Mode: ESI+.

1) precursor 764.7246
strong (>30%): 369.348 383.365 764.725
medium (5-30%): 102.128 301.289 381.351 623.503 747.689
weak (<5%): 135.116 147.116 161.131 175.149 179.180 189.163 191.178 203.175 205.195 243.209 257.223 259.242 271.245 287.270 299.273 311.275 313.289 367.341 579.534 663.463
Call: Best ion formula, uncertain: C52H94NO2+. tR 708 s.

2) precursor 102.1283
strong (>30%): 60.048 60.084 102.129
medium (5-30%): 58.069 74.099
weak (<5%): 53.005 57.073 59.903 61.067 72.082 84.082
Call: Best ion formula, uncertain: C6H16N+. tR 686 s.

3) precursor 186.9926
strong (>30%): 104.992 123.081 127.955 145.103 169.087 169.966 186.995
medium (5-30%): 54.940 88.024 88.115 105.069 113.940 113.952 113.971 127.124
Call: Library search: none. No confident formula. Losses from the precursor: NH3 to 169.966. tR 711 s.

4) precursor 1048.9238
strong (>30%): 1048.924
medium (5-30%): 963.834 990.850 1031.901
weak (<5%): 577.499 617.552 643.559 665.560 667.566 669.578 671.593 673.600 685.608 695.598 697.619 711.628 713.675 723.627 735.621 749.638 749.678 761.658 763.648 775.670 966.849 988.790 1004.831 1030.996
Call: Best ion formula, uncertain: C68H122NO6+. Class: Glycerolipids. tR 667 s.
Annotated peaks: 577.499: C40H65O2+; 617.552: C40H73O4+; 667.566: C44H75O4+; 669.578: C44H77O4+; 671.593: C44H79O4+; 685.608: C45H81O4+; 695.598: C46H79O4+; 711.628: C47H83O4+; 723.627: C48H83O4+; 963.834: C63H111O6+; 966.849: C62H112NO6+; 990.850: C64H112NO6+; 1031.901: C68H119O6+; 1048.924: C68H122NO6+ precursor

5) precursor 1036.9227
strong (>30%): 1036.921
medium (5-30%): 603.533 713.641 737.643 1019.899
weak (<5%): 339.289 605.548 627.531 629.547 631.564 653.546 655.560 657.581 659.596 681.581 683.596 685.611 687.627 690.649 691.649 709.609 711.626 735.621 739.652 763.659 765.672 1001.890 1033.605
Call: Best ion formula, uncertain: C67H122NO6+. tR 670 s.
Annotated peaks: 339.289: C21H39O3+; 603.533: C39H71O4+; 605.548: C39H73O4+; 627.531: C41H71O4+; 629.547: C41H73O4+; 631.564: C41H75O4+; 653.546: C43H73O4+; 657.581: C43H77O4+; 659.596: C43H79O4+; 681.581: C45H77O4+; 683.596: C45H79O4+; 685.611: C45H81O4+; 687.627: C45H83O4+; 709.609: C47H81O4+; 711.626: C47H83O4+; 713.641: C47H85O4+; 737.643: C49H85O4+; 763.659: C51H87O4+; 765.672: C51H89O4+; 1001.890: C67H117O5+; 1019.899: C67H119O6+; 1036.921: C67H122NO6+ precursor

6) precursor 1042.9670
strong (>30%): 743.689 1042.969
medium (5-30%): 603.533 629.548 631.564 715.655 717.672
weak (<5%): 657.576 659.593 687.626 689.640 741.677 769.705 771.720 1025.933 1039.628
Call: Best ion formula, uncertain: C67H128NO6+. tR 711 s.
Annotated peaks: 603.533: C39H71O4+; 629.548: C41H73O4+; 631.564: C41H75O4+; 689.640: C45H85O4+; 715.655: C47H87O4+; 717.672: C47H89O4+; 743.689: C49H91O4+; 1042.969: C67H128NO6+ precursor

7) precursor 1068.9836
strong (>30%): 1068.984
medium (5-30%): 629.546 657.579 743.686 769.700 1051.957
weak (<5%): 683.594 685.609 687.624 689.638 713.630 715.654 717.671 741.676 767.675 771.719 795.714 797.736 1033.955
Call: Best ion formula, uncertain: C69H130NO6+. tR 713 s.
Annotated peaks: 629.546: C41H73O4+; 657.579: C43H77O4+; 683.594: C45H79O4+; 685.609: C45H81O4+; 687.624: C45H83O4+; 717.671: C47H89O4+; 741.676: C49H89O4+; 743.686: C49H91O4+; 771.719: C51H95O4+; 797.736: C53H97O4+; 1033.955: C69H125O5+; 1051.957: C69H127O6+; 1068.984: C69H130NO6+ precursor

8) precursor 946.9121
strong (>30%): 647.631 673.646 946.902
medium (5-30%): 603.533 621.617 675.658 929.883
weak (<5%): 365.320 369.352 575.501 605.539 649.644
Call: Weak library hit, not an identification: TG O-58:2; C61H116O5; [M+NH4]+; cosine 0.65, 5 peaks. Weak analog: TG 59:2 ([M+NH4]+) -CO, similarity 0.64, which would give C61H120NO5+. No confident formula. tR 706 s.

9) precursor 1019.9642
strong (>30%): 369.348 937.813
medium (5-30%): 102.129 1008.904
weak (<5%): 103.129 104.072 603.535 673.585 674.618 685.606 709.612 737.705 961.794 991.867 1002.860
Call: Best ion formula, uncertain: C64H127N2O6+. Another ion of the same compound would help confirm this. tR 659 s.

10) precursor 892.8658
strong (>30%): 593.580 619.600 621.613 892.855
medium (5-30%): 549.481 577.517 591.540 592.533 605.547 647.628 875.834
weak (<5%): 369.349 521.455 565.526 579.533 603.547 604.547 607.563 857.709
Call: Composition C57H114NO5+; not identified further. This scan alone may not settle the call. tR 688 s.

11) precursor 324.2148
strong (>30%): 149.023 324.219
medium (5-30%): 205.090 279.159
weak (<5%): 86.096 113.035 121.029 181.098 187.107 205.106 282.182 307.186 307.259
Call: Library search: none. Tentative formulas, best first: C18H30NO4+, score 0.45. Losses from the precursor: C2H7N to 279.159. Fragments with one fitting formula: 86.096 C5H12N+. tR 712 s.

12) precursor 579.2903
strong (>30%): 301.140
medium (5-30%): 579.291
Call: Best ion formula, uncertain: C32H44NaO8+. This scan alone may not settle the call. tR 687 s.
Annotated peaks: 301.140: C16H22NaO4+; 579.291: C32H44NaO8+ precursor

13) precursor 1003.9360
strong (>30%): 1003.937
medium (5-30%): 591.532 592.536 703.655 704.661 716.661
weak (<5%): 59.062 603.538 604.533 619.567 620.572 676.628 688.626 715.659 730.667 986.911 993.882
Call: Best ion formula, uncertain: C64H124NO6+. The selected precursor is its M+1 isotope peak. tR 692 s.

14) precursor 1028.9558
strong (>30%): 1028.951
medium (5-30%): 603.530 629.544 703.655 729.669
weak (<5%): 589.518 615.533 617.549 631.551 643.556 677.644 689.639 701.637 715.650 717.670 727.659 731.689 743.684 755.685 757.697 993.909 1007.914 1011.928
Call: Composition C66H126NO6+; not identified further. tR 703 s.

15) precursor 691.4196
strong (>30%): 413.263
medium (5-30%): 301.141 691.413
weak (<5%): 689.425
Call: Best ion formula, uncertain: C40H60NaO8+. This scan alone may not settle the call. tR 690 s.
Annotated peaks: 301.141: C16H22NaO4+; 413.263: C24H38NaO4+; 691.413: C40H60NaO8+ precursor

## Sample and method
Source: Homo sapiens
Strain: HuH-7_Lok
Treatment: BSA-oleic acid
Medium: delipidated serum DMEM
Time: 24 hours
Material: cells
Dose: 200 uM
Method: positive mode QTOF
Genotype: empty vector
Title: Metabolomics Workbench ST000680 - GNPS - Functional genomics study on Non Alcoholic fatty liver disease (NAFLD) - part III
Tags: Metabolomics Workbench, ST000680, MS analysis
